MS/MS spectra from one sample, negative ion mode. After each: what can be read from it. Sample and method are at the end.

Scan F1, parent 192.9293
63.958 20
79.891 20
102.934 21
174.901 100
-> Likely inorganic or metal-containing ion. The spectrum may be mixed. RT 3.4 min. CE 30.

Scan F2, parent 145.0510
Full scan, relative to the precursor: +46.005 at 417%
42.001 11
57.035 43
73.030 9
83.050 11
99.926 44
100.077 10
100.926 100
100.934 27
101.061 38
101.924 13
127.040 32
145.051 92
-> The ion is C6H9O4-. RT 3.4 min. CE 30.

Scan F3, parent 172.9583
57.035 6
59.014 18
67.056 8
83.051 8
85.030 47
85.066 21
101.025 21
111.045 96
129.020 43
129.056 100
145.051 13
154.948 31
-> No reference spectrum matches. No confident formula. Neutral losses: H2O to 154.948. The spectrum may be mixed. RT 3.4 min. CE 30.

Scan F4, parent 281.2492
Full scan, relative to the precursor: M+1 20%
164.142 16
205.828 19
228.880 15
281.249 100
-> The ion is C18H33O2-. RT 3.4 min. CE 30.

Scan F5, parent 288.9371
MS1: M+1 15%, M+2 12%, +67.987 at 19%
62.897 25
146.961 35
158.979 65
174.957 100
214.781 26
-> Likely inorganic or metal-containing ion. RT 3.4 min. CE 30.

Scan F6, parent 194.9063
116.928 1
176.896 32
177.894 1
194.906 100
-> Likely inorganic or metal-containing ion. RT 3.4 min. CE 30.

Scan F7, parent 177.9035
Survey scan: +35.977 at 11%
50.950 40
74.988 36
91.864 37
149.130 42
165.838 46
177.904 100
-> Likely inorganic or metal-containing ion. RT 3.4 min. CE 30.

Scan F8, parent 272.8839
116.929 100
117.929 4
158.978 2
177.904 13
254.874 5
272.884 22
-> Likely inorganic or metal-containing ion. RT 3.4 min. CE 30.

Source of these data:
Sample origin: Thermus thermophilus
MS platform: Thermo Orbitrap Exploris 120
Treatment: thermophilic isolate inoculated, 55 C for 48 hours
Material: sterilized milk culture
Method: negative ion mode
Strain: isolate AR1
Group: thermophile
Sample: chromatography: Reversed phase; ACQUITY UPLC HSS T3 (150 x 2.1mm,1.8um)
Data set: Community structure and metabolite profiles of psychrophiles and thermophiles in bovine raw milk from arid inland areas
